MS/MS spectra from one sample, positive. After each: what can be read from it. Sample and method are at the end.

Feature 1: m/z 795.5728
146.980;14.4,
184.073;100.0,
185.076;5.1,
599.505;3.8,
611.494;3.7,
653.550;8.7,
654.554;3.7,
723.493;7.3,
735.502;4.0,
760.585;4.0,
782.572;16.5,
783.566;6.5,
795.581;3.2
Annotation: Ion formula probably C45H81NO8P+. Elutes at 8.5 min.

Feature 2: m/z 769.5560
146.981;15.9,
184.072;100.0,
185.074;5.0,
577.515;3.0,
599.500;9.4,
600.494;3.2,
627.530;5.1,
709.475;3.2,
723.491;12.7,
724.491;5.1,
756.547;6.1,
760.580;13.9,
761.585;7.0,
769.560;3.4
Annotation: Ion formula probably C43H79NO8P+. The selected precursor is its M+1 isotope peak. Confidence 0.51. Elutes at 8.7 min.

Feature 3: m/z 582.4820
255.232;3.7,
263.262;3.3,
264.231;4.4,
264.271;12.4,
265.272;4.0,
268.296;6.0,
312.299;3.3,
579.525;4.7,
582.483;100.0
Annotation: Ion formula C36H65NNaO3+; adduct and structure open. Another ion of the same compound would help confirm this. Elutes at 8.8 min.

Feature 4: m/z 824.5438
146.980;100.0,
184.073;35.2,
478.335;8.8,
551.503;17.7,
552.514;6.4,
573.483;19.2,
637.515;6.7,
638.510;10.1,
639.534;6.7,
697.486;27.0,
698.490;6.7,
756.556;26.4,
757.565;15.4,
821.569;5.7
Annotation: Ion formula probably C45H79NO10P+. This scan alone may not settle the call. Confidence 0.73. Elutes at 9.0 min.
Peaks: 184.073 C5H15NO4P+; 551.503 C35H67O4+; 552.514 C38H66NO+; 573.483 C37H65O4+

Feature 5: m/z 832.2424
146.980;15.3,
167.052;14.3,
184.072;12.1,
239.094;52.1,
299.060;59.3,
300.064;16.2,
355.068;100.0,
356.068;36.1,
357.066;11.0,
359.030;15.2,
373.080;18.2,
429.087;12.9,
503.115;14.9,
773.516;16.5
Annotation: Likely siloxane background ion. Confidence 0.95. Elutes at 9.3 min.

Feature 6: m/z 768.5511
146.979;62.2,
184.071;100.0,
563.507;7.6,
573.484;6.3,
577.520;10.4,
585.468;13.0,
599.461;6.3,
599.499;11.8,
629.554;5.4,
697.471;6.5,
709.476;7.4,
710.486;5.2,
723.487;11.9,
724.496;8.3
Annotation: Ion formula probably C43H79NO8P+. Elutes at 9.4 min.
Peaks: 184.071 C5H15NO4P+; 573.484 C37H65O4+ (loss of C6H14NO4P); 577.520 C37H69O4+ (loss of C6H10NO4P); 599.499 C39H67O4+ (loss of C4H12NO4P); 697.471 C39H70O8P+ (loss of C4H9N); 709.476 C40H70O8P+ (loss of C3H9N); 723.487 C41H72O8P+ (loss of C2H7N)

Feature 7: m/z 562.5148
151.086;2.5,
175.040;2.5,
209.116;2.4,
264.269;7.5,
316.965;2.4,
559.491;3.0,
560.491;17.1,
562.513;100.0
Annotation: Ion formula probably C36H68NO3+. This scan alone may not settle the call. Elutes at 9.6 min.

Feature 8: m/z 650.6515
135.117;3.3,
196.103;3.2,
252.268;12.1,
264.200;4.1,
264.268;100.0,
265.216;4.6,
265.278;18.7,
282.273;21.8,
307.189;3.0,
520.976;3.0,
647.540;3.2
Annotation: Candidate ion formulas, none certain: C46H84N+ (score 0.15, explains 37%). Elutes at 9.8 min.

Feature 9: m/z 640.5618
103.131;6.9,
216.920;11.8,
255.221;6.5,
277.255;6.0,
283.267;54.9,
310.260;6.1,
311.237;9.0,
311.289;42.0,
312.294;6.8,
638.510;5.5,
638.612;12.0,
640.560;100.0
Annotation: Ion formula probably C40H75NNaO3+. Another ion of the same compound would help confirm this. Some main peaks are unassigned, so the spectrum may be mixed. Elutes at 10.1 min.

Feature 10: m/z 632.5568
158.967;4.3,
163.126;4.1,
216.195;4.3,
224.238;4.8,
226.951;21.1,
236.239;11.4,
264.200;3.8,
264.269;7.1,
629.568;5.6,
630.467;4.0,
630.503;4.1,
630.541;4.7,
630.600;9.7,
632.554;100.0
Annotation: Likely inorganic or metal-containing ion. This scan alone may not settle the call. Confidence 0.78. Elutes at 10.2 min.

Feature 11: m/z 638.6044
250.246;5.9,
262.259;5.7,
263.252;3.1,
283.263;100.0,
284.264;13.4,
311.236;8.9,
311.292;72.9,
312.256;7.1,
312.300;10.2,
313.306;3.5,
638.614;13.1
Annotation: Ion formula probably C40H80NO4+. Confidence 0.85. Elutes at 10.3 min.
Peaks: 283.263 C18H35O2+; 311.292 C20H39O2+

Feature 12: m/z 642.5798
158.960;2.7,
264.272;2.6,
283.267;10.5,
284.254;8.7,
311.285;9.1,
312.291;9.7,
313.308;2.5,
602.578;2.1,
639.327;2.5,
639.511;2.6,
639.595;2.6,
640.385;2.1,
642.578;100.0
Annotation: Ion formula probably C42H76NO3+. This scan alone may not settle the call. Elutes at 10.6 min.

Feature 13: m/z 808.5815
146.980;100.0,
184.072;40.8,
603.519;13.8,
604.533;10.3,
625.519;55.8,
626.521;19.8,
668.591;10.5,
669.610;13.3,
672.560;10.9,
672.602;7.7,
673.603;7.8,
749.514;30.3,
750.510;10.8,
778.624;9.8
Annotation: Ion formula probably C46H83NO8P+. Likely class: Glycerophospholipids. Confidence 0.76. Elutes at 10.7 min.
Peaks: 184.072 C5H15NO4P+; 672.560 C39H79NO5P+ (loss of C7H4O3); 749.514 C43H74O8P+ (loss of C3H9N); 750.510 C42H73NO8P+ (loss of C4H10)

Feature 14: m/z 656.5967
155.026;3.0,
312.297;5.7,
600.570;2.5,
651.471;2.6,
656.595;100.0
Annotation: Ion formula C41H79NNaO3+; adduct and structure open. Another ion of the same compound would help confirm this. Elutes at 11.0 min.

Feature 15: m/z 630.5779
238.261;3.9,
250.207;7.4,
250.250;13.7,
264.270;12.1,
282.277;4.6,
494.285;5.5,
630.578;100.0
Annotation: A weak lead: Cer 41:4;O2, C41H75NO3, [M+H]+. Confidence 0.59. Elutes at 11.1 min.
Peaks: 250.250 C17H32N+; 264.270 C18H34N+; 282.277 C18H36NO+; 630.578 precursor

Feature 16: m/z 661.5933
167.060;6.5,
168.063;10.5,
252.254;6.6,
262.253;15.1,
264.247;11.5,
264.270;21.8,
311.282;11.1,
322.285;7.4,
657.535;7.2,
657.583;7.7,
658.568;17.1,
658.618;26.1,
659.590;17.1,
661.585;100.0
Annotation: Ion formula probably C40H79NNaO4+. The selected precursor is its M+1 isotope peak. Elutes at 11.1 min.

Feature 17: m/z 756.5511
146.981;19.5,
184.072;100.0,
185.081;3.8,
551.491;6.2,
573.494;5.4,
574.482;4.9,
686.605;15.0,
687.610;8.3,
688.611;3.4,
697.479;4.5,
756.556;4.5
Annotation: Likely formula C42H78NO8P ([M+H]+, ion C42H79NO8P+). Likely class: Glycerophospholipids. Confidence 0.90. Elutes at 11.1 min.
Peaks: 184.072 C5H15NO4P+; 574.482 C36H64NO4+ (loss of C6H15O4P); 697.479 C39H70O8P+ (loss of C3H9N)

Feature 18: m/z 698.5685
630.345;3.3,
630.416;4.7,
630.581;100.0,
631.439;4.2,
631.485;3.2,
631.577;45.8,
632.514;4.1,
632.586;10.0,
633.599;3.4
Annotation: Likely inorganic or metal-containing ion. Confidence 0.80. Elutes at 11.1 min.

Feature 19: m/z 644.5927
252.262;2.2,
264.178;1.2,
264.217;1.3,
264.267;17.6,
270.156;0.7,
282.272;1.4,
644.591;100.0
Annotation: Likely formula C40H79NO3 ([M+Na]+, ion C40H79NNaO3+). Likely class: Sphingolipids. Confidence 0.73. Elutes at 11.6 min.

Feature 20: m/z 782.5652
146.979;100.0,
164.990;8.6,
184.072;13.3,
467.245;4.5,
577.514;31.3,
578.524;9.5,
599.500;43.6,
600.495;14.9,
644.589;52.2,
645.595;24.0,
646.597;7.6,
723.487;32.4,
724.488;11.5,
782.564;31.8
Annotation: Ion formula probably C42H82NNaO8P+. Likely class: Glycerophospholipids. Confidence 0.60. Elutes at 11.7 min.
Peaks: 164.990 C2H7NaO5P+; 600.495 C36H67NNaO4+ (loss of C6H15O4P); 723.487 C39H73NaO8P+ (loss of C3H9N); 782.564 precursor

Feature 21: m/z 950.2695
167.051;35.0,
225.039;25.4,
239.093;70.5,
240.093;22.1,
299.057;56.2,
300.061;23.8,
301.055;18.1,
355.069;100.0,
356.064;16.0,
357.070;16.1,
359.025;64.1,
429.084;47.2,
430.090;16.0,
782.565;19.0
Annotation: Likely siloxane background ion. This scan alone may not settle the call. Confidence 0.93. Elutes at 11.7 min.

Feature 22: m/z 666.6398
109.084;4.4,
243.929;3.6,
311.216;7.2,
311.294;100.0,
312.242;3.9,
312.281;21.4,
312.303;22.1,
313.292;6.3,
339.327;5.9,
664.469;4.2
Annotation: Ion formula probably C42H84NO4+. This scan alone may not settle the call. Confidence 0.76. Elutes at 11.8 min.
Peaks: 311.294 C20H39O2+; 339.327 C22H43O2+
Ranked candidates for C42H84NO4 [M]+: dimethylbis[2-(octadecanoyloxy)ethyl]azanium, CCCCCCCCCCCCCCCCCC(=O)OCC[N+](C)(C)CCOC(=O)CCCCCCCCCCCCCCCCC 11%; other 89%

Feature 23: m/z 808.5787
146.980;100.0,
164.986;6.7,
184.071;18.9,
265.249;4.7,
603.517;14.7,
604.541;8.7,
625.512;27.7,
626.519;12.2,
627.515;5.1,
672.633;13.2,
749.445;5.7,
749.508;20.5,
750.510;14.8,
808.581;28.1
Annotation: A weak lead: PC 36:2, C44H84NO8P, [M+Na]+. Confidence 0.58. Elutes at 12.0 min.
Peaks: 146.980 C2H5NaO4P+; 749.508 C41H75NaO8P+ (loss of C3H9N); 808.581 precursor

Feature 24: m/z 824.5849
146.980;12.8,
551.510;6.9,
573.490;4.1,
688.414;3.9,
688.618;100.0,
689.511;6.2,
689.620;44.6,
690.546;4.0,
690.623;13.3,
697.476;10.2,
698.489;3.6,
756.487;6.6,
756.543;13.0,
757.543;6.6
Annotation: A weak lead: PC 38:5;O, C46H82NO9P, [M+H]+. This scan alone may not settle the call. Confidence 0.51. Elutes at 12.1 min.
Peaks: 573.490 C37H65O4+; 697.476 C39H70O8P+ (loss of C7H13NO)

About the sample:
Source given for the study: animalia
Instrument: maXis
Preparation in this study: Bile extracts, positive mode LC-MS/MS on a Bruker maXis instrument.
Material: bile
Method: positive mode LC-MS/MS, maXis
Project: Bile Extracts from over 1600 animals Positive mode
